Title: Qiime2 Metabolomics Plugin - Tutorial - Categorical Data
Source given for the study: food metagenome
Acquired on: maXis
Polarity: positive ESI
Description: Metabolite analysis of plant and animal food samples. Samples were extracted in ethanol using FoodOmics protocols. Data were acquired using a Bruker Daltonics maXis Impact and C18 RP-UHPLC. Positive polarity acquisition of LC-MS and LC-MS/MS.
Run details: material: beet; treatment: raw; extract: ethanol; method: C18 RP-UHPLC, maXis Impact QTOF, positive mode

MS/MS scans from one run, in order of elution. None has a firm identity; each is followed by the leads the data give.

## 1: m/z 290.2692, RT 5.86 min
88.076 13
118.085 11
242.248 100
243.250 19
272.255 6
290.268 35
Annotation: Likely formula C16H35NO3 ([M+H]+, ion C16H36NO3+). Likely class: Organonitrogen compounds.
Ranked candidates for C16H35NO3 [M+H]+: N,N-bis(2-hydroxyethyl)dodecan-1-amine oxide, CCCCCCCCCCCC[N+]([O-])(CCO)CCO 46% | something else 54%
Peak assignments: 290.268 precursor | 242.248 C15H32NO+ (loss of CH4O2) | 88.076 C4H10NO+

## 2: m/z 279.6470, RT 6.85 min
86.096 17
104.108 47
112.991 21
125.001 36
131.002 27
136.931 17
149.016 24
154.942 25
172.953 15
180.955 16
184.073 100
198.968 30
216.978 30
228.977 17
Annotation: Not annotated.

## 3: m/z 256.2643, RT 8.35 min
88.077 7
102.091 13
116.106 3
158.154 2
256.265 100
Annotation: Tentatively Palmitamide, CCCCCCCCCCCCCCCC(N)=O or a related isomer (C16H33NO, [M+H]+). Likely class: Fatty Acyls.
Ranked candidates for C16H33NO [M+H]+: Palmitamide, CCCCCCCCCCCCCCCC(N)=O 49% | N-methylpentadecanamide, CCCCCCCCCCCCCCC(=O)NC 5% | something else 46%
Peak assignments: 256.265 precursor | 158.154 C9H20NO+ (loss of C7H14) | 102.091 C5H12NO+

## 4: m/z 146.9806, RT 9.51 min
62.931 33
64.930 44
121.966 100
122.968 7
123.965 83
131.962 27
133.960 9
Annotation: Likely inorganic or metal-containing ion.

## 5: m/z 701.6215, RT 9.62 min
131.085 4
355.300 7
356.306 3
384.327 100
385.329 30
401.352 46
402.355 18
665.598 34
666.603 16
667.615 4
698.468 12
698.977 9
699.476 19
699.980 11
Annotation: Best ion formula, uncertain: C44H81N2O4+. Likely class: Fatty Acyls.
Ranked candidates for C44H80N2O4 [M+H]+: CCCCCCC(O)CCCCCCCCCCC(=O)NCc1cccc(CNC(=O)CCCCCCCCCCC(O)CCCCCC)c1 28% | CCCCCCC(O)CCCCCCCCCCC(=O)NCc1ccc(CNC(=O)CCCCCCCCCCC(O)CCCCCC)cc1 17% | CCCCCCCC(O)CCCCCCCCCC(=O)NCc1cccc(CNC(=O)CCCCCCCCCC(O)CCCCCCC)c1 3% | something else 52%
Peak assignments: 665.598 C44H77N2O2+ (loss of 2 H2O) | 384.327 C26H42NO+ | 355.300 C25H39O+

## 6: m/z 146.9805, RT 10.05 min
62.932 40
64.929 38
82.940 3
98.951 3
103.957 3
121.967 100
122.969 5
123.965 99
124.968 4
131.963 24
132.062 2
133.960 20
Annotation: Likely inorganic or metal-containing ion.

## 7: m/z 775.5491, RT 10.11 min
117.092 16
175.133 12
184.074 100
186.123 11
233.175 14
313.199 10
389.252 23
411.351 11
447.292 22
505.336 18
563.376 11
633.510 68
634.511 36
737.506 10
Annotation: No confident match or formula.

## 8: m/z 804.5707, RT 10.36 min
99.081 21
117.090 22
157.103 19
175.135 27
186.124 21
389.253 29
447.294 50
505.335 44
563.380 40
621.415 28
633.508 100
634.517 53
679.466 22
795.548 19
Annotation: No confident match or formula.
